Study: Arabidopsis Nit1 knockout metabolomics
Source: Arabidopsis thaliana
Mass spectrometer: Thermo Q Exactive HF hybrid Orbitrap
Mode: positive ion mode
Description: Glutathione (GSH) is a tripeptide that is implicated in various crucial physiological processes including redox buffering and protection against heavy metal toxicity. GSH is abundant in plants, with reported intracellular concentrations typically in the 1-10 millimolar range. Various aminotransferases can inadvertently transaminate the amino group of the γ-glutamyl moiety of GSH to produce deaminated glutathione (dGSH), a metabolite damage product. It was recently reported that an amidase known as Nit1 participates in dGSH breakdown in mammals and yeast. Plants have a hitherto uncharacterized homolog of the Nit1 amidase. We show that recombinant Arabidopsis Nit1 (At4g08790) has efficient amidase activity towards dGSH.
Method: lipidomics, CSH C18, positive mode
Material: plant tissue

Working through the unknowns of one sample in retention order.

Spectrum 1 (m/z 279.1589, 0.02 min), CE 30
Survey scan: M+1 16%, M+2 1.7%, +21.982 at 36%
strong (>30%): 149.0235 [C8H5O3+]
medium (5-30%): 80.9480
weak (<5%): 90.9766 205.0865
Tentative composition C16H23O4+. Likely class: Benzene and substituted derivatives.
Candidates for C16H22O4 [M+H]+, with the chance of each: Dibutyl phthalate, CCCCOC(=O)c1ccccc1C(=O)OCCCC (0.38); none of these (0.62)

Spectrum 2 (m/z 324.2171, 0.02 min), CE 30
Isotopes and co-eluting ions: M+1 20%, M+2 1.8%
strong (>30%): 149.0234 [C8H5O3+]
medium (5-30%): 205.0865 218.0441
weak (<5%): 143.9592 215.9693 272.8274
Tentative composition C18H30NO4+. Likely class: Benzene and substituted derivatives.

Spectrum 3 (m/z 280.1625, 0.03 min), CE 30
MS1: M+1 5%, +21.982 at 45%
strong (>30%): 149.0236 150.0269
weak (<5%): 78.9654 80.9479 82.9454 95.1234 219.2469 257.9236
Ion formula C16H23O4+; adduct and structure open. The selected precursor is its M+1 isotope peak.

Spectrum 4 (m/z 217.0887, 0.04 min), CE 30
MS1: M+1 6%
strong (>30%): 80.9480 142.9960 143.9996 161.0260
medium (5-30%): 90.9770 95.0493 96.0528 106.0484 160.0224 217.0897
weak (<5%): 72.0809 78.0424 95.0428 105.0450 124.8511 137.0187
Precursor loses C4H8 to 161.0260. Small ions: 95.0493 C6H7O+. No confident formula. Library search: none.

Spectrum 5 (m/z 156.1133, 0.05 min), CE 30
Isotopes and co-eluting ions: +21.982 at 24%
strong (>30%): 111.0919 [C6H11N2+ loss of CH3NO]
medium (5-30%): 84.0809 [C5H10N+ loss of C2H4N2O] 112.0759 [C6H10NO+ loss of CH4N2] 156.1134 [precursor]
Ion C7H14N3O+, likely [M+H]+ of C7H13N3O; structure open. Likely class: Carboxylic acids and derivatives.

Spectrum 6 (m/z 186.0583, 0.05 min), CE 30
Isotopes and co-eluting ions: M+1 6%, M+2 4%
strong (>30%): 186.0583 [precursor]
medium (5-30%): 106.0653 [C7H8N+ loss of CH4O2S]
weak (<5%): 93.0574 [C6H7N+•] 168.0477 [C8H10NOS+ loss of H2O]
Tentative composition C8H12NO2S+. The call may need more than this one scan.

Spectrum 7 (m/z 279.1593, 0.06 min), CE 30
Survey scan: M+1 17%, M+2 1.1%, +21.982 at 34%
strong (>30%): 149.0235 [C8H5O3+]
medium (5-30%): 80.9480
weak (<5%): 90.9770 167.0342 205.0864
Ion C16H23O4+, likely [M+H]+ of C16H22O4; structure open. Likely class: Benzene and substituted derivatives.
Candidates for C16H22O4 [M+H]+, with the chance of each: Dibutyl phthalate, CCCCOC(=O)c1ccccc1C(=O)OCCCC (0.30); Diisobutyl phthalate, CC(C)COC(=O)c1ccccc1C(=O)OCC(C)C (0.07); none of these (0.63)

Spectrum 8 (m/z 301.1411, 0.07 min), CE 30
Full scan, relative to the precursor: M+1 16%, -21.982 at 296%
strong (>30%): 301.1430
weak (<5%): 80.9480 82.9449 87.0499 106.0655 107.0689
Ion formula C16H22NaO4+; adduct and structure open. Another ion of the same compound would help confirm this.

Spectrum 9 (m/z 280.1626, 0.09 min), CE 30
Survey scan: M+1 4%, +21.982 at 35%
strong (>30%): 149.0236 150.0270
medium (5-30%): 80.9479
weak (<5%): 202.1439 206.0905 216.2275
Tentatively Dibutyl phthalate, CCCCOC(=O)c1ccccc1C(=O)OCCCC or a related isomer (C16H22O4, [M+H]+). Likely class: Benzene and substituted derivatives. The selected precursor is its M+1 isotope peak.

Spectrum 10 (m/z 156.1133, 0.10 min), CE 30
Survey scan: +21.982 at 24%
strong (>30%): 111.0918 [C6H11N2+ loss of CH3NO]
medium (5-30%): 84.0810 [C5H10N+ loss of C2H4N2O] 112.0760 [C6H10NO+ loss of CH4N2] 156.1134 [precursor]
Ion C7H14N3O+, likely [M+H]+ of C7H13N3O; structure open. Likely class: Carboxylic acids and derivatives.

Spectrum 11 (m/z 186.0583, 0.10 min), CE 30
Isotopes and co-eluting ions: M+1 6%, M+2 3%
strong (>30%): 186.0583 [precursor]
medium (5-30%): 106.0653 [C7H8N+ loss of CH4O2S]
weak (<5%): 93.0574 [C6H7N+•] 168.0477 [C8H10NOS+ loss of H2O]
Tentative composition C8H12NO2S+. The call may need more than this one scan.

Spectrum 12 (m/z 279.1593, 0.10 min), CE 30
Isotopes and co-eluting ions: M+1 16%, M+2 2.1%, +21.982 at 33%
strong (>30%): 149.0236 [C8H5O3+]
medium (5-30%): 80.9480
weak (<5%): 90.9767 205.0867
Ion C16H23O4+, likely [M+H]+ of C16H22O4; structure open. Likely class: Benzene and substituted derivatives.
Candidates for C16H22O4 [M+H]+, with the chance of each: Dibutyl phthalate, CCCCOC(=O)c1ccccc1C(=O)OCCCC (0.30); Diisobutyl phthalate, CC(C)COC(=O)c1ccccc1C(=O)OCC(C)C (0.06); none of these (0.64)

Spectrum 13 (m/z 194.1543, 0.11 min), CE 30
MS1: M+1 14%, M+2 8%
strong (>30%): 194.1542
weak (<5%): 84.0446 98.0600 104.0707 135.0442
Tentative composition C12H20NO+. The call may need more than this one scan.

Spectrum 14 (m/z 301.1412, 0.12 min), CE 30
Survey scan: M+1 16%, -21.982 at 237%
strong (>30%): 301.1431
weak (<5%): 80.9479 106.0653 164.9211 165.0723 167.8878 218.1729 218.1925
Ion formula C16H22NaO4+; adduct and structure open. Another ion of the same compound would help confirm this.

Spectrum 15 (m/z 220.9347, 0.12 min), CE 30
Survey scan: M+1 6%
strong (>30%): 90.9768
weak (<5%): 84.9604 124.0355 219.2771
Likely inorganic or metal-containing ion.
